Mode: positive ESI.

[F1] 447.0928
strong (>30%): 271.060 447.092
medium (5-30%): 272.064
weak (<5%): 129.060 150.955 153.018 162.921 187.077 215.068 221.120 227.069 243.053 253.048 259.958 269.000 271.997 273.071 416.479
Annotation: Ion C21H19O11+, likely [M+H]+ of C21H18O11; structure open. A better scan would help confirm this. It comes off at 4.1 min.
Assigned peaks: 447.092: C21H19O11+ precursor; 271.060: C15H11O5+
Ranked candidates for C21H18O11 [M+H]+: O=C(O)C1OC(Oc2cc(O)c3c(=O)c(-c4ccc(O)cc4)coc3c2)C(O)C(O)C1O: 0.15; something else: 0.85

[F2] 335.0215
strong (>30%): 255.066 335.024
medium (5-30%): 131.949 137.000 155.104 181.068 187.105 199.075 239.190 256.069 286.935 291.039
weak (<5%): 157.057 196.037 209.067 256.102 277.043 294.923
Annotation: Ion C15H11O7S+, likely [M+H]+ of C15H10O7S; structure open. A better scan would help confirm this. It comes off at 4.2 min.
Assigned peaks: 335.024: C15H11O7S+ precursor; 255.066: C15H11O4+; 199.075: C13H11O2+
Ranked candidates for C15H10O7S [M+H]+: Daidzein 4'-sulfate, O=c1c(-c2ccc(OS(=O)(=O)O)cc2)coc2cc(O)ccc12: 0.15; [3-(4-hydroxyphenyl)-4-oxochromen-7-yl] hydrogen sulfate, O=c1c(-c2ccc(O)cc2)coc2cc(OS(=O)(=O)O)ccc12: 0.05; something else: 0.80

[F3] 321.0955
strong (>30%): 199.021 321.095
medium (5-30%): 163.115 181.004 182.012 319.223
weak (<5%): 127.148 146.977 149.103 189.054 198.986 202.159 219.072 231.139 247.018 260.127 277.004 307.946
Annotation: Ion formula probably C14H18NaO7+. A better scan would help confirm this. It comes off at 4.2 min.
Assigned peaks: 321.095: C14H18NaO7+ precursor; 199.021: C6H8NaO6+
Ranked candidates for C14H18O7 [M+Na]+: 2-Phenylethanol glucuronide, O=C(O)C1OC(OCCc2ccccc2)C(O)C(O)C1O: 0.11; Cc1ccc(OC2OC(C(=O)O)C(O)C(O)C2O)cc1C: 0.09; 4-ethylphenol glucuronide, CCc1ccc(OC2OC(C(=O)O)C(O)C(O)C2O)cc1: 0.05; 3,4,5-trihydroxy-6-(1-phenylethoxy)oxane-2-carboxylic acid, CC(OC1OC(C(=O)O)C(O)C(O)C1O)c1ccccc1: 0.03; something else: 0.72

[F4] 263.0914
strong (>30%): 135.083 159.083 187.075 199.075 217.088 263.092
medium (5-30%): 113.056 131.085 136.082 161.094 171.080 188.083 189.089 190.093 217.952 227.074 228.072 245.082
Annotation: Ion formula C14H15O5+; adduct and structure open. A better scan would help confirm this. It comes off at 4.2 min.
Assigned peaks: 263.092: C14H15O5+ precursor; 245.082: C14H13O4+; 217.088: C13H13O3+; 199.075: C13H11O2+; 187.075: C12H11O2+; 171.080: C12H11O+; 131.085: C10H11+

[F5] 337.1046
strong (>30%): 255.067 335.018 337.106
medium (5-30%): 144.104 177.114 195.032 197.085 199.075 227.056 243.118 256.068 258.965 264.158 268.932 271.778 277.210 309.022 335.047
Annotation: Ion formula probably C18H18NaO5+. A better scan would help confirm this. It comes off at 4.3 min.

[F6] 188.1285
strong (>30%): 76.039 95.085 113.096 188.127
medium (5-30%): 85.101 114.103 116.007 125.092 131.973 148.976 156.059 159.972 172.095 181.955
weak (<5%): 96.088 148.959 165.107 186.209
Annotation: Neutral losses: C2H5NO2 to 113.096. Tentative formulas, best first: C9H18NO3+ (score 0.75, explains 48%). Top candidate: [M+H]+ of C9H17NO3. Assuming C9H18NO3+: peaks explained: 113.096 C7H13O+, 95.085 C7H11+, 85.101 C6H13+, 76.039 C2H6NO2+. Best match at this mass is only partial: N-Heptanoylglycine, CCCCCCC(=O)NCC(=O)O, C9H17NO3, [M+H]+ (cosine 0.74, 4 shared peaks). It comes off at 4.3 min.

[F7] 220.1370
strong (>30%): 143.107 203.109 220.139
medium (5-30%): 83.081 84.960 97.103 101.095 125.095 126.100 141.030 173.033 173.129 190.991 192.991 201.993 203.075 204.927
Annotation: Ion formula probably C10H22NO2S+. This ion alone may not settle the call. It comes off at 4.3 min.

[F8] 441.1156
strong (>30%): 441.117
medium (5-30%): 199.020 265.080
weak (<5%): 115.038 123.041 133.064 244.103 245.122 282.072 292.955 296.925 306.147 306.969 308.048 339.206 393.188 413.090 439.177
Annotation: Ion formula probably C21H22NaO9+. It comes off at 4.4 min.

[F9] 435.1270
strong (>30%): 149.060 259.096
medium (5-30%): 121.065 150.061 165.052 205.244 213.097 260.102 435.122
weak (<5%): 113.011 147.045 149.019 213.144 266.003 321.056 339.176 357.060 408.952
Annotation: Ion C21H23O10+, likely [M+H]+ of C21H22O10; structure open. A better scan would help confirm this. It comes off at 4.8 min.
Assigned peaks: 357.060: C18H13O8+; 259.096: C15H15O4+; 149.060: C9H9O2+; 147.045: C9H7O2+; 121.065: C8H9O+
Ranked candidates for C21H22O10 [M+H]+: CC(C(=O)c1ccc(OC2OC(C(=O)O)C(O)C(O)C2O)cc1O)c1ccc(O)cc1: 0.21; something else: 0.79

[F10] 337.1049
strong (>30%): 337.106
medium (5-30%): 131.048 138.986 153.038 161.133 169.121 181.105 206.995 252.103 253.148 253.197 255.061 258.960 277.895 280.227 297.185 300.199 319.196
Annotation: Ion formula probably C18H18NaO5+. It comes off at 4.9 min.

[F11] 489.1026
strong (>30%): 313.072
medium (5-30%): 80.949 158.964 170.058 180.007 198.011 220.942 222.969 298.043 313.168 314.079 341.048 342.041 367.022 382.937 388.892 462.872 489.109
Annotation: Ion formula probably C23H21O12+. It comes off at 4.9 min.
Assigned peaks: 489.109: C23H21O12+ precursor; 341.048: C14H13O10+; 313.072: C17H13O6+

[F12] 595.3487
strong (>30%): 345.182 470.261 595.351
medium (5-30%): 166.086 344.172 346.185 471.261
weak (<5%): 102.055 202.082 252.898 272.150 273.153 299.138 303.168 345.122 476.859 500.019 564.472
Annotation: Ion C33H47N4O6+, likely [M+H]+ of C33H46N4O6; structure open. A better scan would help confirm this. It comes off at 5.2 min.
Assigned peaks: 595.351: C33H47N4O6+ precursor; 345.182: C19H25N2O4+; 345.122: C16H17N4O5+; 303.168: C12H23N4O5+; 272.150: C13H22NO5+; 202.082: C7H12N3O4+; 166.086: C9H12NO2+; 102.055: C4H8NO2+

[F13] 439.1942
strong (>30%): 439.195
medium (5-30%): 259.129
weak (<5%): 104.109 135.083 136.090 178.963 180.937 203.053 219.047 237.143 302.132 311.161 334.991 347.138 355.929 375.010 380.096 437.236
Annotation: Ion formula probably C20H32NaO9+. It comes off at 5.3 min.

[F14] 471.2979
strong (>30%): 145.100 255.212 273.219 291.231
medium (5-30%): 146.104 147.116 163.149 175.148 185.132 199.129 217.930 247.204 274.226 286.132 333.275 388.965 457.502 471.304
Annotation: Ion formula probably C25H43O8+. A better scan would help confirm this. It comes off at 5.3 min.

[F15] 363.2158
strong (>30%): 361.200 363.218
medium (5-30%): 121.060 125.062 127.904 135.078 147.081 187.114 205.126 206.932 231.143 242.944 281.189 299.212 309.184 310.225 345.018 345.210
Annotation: Ion C21H31O5+, likely [M+H]+ of C21H30O5; structure open. It comes off at 5.4 min.

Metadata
Species: Mus musculus
MS platform: Bruker impact HD (Q-TOF)
Preparation in this study: Untargeted LC-MS/MS on a Bruker impact HD Q-TOF of extracts from maternal and fetal tissues, serum, urine, feces and cecal content.
Run details: material: urine; time: embryonic day 17.5
Data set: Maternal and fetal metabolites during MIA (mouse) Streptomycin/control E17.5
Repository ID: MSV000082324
